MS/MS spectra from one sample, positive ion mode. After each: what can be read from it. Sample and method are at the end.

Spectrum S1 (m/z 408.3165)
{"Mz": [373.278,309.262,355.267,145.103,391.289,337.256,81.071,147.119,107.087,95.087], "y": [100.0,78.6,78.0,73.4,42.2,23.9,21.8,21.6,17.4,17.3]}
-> Losses from the precursor: NH3 to 391.289, H2O + NH3 to 373.278. Fragments with one fitting formula: 107.087 C8H11+, 95.087 C7H11+, 81.071 C6H9+. Formula: undetermined. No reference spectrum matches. It comes off at 6.7 min.

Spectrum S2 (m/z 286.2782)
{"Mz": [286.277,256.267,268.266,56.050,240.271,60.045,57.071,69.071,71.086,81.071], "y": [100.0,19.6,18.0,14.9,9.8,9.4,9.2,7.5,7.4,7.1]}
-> Losses from the precursor: H2O to 268.266, CH2O to 256.267, CH2O2 to 240.271. Fragments with one fitting formula: 81.071 C6H9+, 71.086 C5H11+, 69.071 C5H9+, 60.045 C2H6NO+, 57.071 C4H9+, 56.050 C3H6N+. Formula: undetermined. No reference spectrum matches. It comes off at 6.7 min.

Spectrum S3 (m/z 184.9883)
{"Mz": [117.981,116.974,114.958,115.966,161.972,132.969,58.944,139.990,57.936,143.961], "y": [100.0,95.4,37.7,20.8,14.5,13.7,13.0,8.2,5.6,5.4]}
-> Likely inorganic or metal-containing ion. It comes off at 6.7 min.

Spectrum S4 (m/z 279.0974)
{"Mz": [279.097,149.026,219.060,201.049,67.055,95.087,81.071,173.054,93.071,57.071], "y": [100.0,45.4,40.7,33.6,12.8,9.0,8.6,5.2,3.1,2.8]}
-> Losses from the precursor: C6H6 to 201.049. Fragments with one fitting formula: 173.054 C6H9N2O4+, 95.087 C7H11+, 93.071 C7H9+, 81.071 C6H9+, 67.055 C5H7+, 57.071 C4H9+. Formula: undetermined. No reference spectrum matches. It comes off at 6.7 min.

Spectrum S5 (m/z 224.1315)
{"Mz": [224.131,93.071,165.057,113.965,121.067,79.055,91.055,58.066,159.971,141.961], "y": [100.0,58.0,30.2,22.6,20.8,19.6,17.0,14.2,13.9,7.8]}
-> Losses from the precursor: C3H9N to 165.057. Fragments with one fitting formula: 58.066 C3H8N+. Ranked ion formulas (unconfirmed): C9H22NO3S+ 0.48. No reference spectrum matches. It comes off at 6.7 min.

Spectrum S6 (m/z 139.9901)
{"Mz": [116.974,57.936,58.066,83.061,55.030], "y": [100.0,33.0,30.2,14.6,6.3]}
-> Likely inorganic or metal-containing ion. It comes off at 6.7 min.

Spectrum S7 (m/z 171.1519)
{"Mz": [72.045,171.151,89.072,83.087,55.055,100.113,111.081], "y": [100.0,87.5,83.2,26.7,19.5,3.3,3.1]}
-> Fragments with one fitting formula: 89.072 C3H9N2O+, 83.087 C6H11+, 72.045 C3H6NO+, 55.055 C4H7+. Formula: undetermined. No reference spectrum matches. It comes off at 6.7 min.

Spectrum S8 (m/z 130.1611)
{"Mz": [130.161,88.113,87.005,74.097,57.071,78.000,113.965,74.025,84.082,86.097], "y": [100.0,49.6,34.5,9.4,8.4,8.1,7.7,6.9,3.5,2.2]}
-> Losses from the precursor: C3H6 to 88.113, C4H8 to 74.097. Fragments with one fitting formula: 88.113 C5H14N+, 74.097 C4H12N+, 57.071 C4H9+. Formula: undetermined. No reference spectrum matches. It comes off at 6.7 min.

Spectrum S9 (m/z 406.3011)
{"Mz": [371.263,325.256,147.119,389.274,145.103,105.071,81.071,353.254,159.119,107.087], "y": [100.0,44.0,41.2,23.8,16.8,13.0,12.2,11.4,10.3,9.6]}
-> Losses from the precursor: NH3 to 389.274, H2O + NH3 to 371.263. Fragments with one fitting formula: 107.087 C8H11+, 105.071 C8H9+, 81.071 C6H9+. Formula: undetermined. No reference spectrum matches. It comes off at 6.7 min.

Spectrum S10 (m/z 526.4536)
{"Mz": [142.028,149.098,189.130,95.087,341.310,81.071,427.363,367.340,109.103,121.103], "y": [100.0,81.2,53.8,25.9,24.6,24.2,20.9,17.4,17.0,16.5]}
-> Fragments with one fitting formula: 95.087 C7H11+, 81.071 C6H9+. Formula: undetermined. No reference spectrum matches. It comes off at 6.7 min.

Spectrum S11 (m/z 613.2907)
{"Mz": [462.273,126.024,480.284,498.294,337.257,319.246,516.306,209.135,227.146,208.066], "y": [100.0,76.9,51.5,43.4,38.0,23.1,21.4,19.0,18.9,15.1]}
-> Formula: undetermined. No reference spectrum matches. It comes off at 6.7 min.

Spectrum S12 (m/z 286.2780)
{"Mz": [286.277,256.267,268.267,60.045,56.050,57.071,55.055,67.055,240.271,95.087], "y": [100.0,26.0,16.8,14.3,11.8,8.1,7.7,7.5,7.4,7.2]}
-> Losses from the precursor: H2O to 268.267, CH2O to 256.267, CH2O2 to 240.271. Fragments with one fitting formula: 67.055 C5H7+, 60.045 C2H6NO+, 57.071 C4H9+, 56.050 C3H6N+, 55.055 C4H7+. Formula: undetermined. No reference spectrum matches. It comes off at 6.7 min.

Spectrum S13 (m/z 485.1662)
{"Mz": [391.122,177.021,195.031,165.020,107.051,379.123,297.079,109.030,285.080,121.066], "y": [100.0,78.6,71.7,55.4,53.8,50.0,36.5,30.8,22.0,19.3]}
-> Fragments with one fitting formula: 109.030 C6H5O2+. Formula: undetermined. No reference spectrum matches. It comes off at 6.7 min.

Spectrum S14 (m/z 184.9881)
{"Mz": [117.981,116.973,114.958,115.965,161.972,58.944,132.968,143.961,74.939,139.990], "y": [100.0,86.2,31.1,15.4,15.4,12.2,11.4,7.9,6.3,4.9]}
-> Likely inorganic or metal-containing ion. It comes off at 6.7 min.

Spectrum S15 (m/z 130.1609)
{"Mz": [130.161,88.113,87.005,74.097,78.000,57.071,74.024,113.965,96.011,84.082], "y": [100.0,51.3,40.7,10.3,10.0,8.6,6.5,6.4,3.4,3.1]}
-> Losses from the precursor: C3H6 to 88.113, C4H8 to 74.097. Fragments with one fitting formula: 88.113 C5H14N+, 74.097 C4H12N+, 57.071 C4H9+. Formula: undetermined. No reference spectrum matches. It comes off at 6.7 min.

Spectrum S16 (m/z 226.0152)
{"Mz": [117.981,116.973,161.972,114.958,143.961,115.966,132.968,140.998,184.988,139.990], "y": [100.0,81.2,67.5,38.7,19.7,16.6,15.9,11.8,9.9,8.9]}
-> Likely inorganic or metal-containing ion. It comes off at 6.8 min.

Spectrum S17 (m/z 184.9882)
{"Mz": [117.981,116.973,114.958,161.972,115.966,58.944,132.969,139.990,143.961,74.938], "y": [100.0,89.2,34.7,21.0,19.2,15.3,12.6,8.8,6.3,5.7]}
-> Likely inorganic or metal-containing ion. It comes off at 6.8 min.

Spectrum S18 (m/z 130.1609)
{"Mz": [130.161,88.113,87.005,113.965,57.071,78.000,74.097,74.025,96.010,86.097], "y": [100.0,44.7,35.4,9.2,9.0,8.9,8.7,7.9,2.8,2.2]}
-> Losses from the precursor: C3H6 to 88.113, C4H8 to 74.097. Fragments with one fitting formula: 88.113 C5H14N+, 74.097 C4H12N+, 57.071 C4H9+. Formula: undetermined. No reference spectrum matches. It comes off at 6.8 min.

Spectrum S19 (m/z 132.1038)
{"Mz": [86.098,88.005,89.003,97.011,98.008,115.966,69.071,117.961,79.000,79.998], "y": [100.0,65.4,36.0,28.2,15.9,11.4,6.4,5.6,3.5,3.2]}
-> Losses from the precursor: CH2O2 to 86.098. Fragments with one fitting formula: 86.098 C5H12N+, 69.071 C5H9+. Often a marker: 86.098 (leucine or isoleucine immonium); isomers are possible. Formula: undetermined. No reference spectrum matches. It comes off at 6.8 min.

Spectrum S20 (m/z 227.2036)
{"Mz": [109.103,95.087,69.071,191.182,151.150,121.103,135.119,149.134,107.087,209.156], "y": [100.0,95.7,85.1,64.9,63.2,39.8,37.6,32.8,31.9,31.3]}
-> Losses from the precursor: 2 H2O to 191.182. Fragments with one fitting formula: 95.087 C7H11+. Formula: undetermined. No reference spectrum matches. It comes off at 6.8 min.

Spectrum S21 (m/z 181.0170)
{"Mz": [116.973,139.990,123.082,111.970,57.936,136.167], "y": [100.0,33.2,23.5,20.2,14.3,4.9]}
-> Likely inorganic or metal-containing ion. It comes off at 6.8 min.

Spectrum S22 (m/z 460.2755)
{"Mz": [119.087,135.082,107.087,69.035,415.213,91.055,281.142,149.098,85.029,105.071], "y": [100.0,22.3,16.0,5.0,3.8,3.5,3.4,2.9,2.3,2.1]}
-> Ion formula probably C19H42NO11+. The call may need more than this one scan. Some main peaks are unassigned, so the spectrum may be mixed. It comes off at 6.8 min.

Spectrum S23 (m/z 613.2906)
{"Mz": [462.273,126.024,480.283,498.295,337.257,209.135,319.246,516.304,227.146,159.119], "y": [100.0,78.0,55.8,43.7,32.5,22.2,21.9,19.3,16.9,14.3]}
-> Formula: undetermined. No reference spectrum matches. It comes off at 6.8 min.

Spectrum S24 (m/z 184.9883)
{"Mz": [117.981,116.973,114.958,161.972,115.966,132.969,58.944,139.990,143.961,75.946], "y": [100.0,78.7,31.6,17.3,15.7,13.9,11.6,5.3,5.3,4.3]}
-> Likely inorganic or metal-containing ion. It comes off at 6.9 min.

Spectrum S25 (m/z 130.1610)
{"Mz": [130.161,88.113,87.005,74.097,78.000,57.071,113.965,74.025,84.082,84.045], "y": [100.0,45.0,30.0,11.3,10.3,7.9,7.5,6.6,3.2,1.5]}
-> Losses from the precursor: C3H6 to 88.113, C4H8 to 74.097. Fragments with one fitting formula: 88.113 C5H14N+, 74.097 C4H12N+, 57.071 C4H9+. Formula: undetermined. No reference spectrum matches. It comes off at 6.9 min.

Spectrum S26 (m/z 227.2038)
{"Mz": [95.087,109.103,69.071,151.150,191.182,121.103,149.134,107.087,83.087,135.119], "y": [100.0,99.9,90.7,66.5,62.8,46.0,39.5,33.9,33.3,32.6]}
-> Losses from the precursor: 2 H2O to 191.182. Fragments with one fitting formula: 95.087 C7H11+. Formula: undetermined. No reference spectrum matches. It comes off at 6.9 min.

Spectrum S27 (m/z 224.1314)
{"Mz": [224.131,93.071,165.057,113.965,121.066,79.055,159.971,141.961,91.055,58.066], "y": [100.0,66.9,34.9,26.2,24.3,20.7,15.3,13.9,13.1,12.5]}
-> Losses from the precursor: C3H9N to 165.057. Fragments with one fitting formula: 58.066 C3H8N+. Ranked ion formulas (unconfirmed): C9H22NO3S+ 0.48. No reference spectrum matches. It comes off at 6.9 min.

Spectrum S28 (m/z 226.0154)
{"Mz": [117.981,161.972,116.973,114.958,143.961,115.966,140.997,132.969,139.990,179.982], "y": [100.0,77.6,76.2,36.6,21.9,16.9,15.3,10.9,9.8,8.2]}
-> Likely inorganic or metal-containing ion. It comes off at 6.9 min.

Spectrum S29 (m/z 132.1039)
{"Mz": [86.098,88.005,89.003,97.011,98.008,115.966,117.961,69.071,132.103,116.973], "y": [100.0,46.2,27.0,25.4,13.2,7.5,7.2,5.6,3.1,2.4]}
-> Losses from the precursor: CH2O2 to 86.098. Fragments with one fitting formula: 86.098 C5H12N+, 69.071 C5H9+. Often a marker: 86.098 (leucine or isoleucine immonium); isomers are possible. Formula: undetermined. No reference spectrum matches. It comes off at 6.9 min.

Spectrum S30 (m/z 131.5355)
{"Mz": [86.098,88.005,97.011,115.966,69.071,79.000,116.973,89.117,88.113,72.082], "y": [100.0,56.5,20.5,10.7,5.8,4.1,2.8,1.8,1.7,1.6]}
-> Formula: undetermined. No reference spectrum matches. It comes off at 6.9 min.

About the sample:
Source: Mus musculus
MS platform: Q Exactive
Study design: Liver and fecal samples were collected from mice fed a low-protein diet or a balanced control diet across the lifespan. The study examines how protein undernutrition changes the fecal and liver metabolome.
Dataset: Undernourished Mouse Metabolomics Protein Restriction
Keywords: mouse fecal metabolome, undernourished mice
